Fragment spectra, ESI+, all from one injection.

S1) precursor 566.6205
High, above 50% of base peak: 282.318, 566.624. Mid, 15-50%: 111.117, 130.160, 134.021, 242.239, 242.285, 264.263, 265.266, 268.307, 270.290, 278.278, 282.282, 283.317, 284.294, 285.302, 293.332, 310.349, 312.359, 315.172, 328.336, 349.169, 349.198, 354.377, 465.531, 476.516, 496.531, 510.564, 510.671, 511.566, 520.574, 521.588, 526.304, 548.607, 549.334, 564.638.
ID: Mass differences fit H2O to 548.607. Ion formula probably C38H80NO+. This scan alone may not settle the call. Retention time: 13.1 min.

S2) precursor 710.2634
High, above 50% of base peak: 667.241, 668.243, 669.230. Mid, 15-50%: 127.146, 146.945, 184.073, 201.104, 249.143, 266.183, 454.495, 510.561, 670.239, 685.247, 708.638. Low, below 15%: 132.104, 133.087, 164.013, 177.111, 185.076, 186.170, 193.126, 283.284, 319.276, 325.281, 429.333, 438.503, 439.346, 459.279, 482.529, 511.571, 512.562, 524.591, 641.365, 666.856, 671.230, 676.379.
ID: No formula scored well. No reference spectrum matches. Retention time: 10.2 min.

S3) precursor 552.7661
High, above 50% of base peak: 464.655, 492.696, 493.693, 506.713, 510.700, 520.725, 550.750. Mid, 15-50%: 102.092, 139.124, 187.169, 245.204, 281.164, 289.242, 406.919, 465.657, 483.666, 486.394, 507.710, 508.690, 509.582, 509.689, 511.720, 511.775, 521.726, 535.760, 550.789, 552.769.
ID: Mass differences fit C2H7N to 507.710, C3H9N to 493.693. By mass alone: 102.092 C5H12NO+. No formula scored well. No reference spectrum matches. Retention time: 12.6 min.

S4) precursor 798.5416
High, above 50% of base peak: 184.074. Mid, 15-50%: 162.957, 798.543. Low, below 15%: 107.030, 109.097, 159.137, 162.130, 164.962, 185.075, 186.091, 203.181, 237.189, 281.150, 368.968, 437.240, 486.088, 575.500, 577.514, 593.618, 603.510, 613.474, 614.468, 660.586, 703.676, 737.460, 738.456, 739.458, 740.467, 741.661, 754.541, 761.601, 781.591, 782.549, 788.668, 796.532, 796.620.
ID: Main product ions: 740.467 C43H67NO7P+, 184.074 C5H15NO4P+. Ion formula probably C47H77NO7P+. Retention time: 13.3 min.

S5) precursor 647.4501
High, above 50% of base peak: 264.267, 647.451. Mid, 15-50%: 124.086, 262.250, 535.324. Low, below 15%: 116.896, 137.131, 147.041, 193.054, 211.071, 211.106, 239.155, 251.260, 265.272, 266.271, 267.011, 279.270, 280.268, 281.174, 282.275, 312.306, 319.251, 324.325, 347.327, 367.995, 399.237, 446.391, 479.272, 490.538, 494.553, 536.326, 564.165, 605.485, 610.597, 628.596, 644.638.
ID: Ion formula probably C36H64NaO8+. Another ion of the same compound would help confirm this. Retention time: 10.0 min.

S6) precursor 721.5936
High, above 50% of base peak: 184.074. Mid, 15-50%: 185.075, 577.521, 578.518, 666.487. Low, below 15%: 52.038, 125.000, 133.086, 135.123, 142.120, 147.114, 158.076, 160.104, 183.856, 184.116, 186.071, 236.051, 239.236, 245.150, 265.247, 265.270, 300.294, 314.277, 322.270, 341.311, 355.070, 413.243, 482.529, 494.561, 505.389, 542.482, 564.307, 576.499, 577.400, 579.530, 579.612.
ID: Ion formula probably C40H83NO7P+. What was isolated is the M+1 isotope of that ion. Estimated probability 0.61. Retention time: 9.4 min.

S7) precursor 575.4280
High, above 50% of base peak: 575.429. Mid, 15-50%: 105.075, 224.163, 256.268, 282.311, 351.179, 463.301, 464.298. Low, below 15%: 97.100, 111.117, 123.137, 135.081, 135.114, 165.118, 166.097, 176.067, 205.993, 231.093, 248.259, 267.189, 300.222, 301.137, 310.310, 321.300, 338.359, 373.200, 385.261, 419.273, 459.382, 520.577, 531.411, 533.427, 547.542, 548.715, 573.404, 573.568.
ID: Fragment formulas: 463.301 C25H44NaO6+, 351.179 C17H28NaO6+, 111.117 C8H15+, 97.100 C7H13+. Ion formula probably C33H60NaO6+. Retention time: 10.3 min.

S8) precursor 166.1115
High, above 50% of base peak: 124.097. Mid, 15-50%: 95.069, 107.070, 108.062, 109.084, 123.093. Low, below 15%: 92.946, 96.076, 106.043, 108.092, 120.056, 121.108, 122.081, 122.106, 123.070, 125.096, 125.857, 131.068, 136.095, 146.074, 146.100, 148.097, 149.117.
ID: By mass alone: 125.096 C8H13O+. No formula scored well. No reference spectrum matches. Retention time: 13.1 min.

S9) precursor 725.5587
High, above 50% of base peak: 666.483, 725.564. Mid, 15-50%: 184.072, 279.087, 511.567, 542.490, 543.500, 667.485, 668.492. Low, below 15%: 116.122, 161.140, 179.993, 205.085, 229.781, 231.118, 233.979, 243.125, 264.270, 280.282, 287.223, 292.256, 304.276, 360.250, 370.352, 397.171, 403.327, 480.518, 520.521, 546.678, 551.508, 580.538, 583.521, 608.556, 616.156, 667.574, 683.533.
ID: Mass differences fit C3H9N to 666.483. By mass alone: 161.140 C6H17N4O+. No formula scored well. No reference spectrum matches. Retention time: 9.6 min.

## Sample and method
Species named by the depositors: Pseudomonas aeruginosa group
Instrument: maXis
Sample: material: sputum culture in artificial CF medium; setting: pH 6
Study: WinCF pH Experiments
Tags: cystic fibrosis
Repository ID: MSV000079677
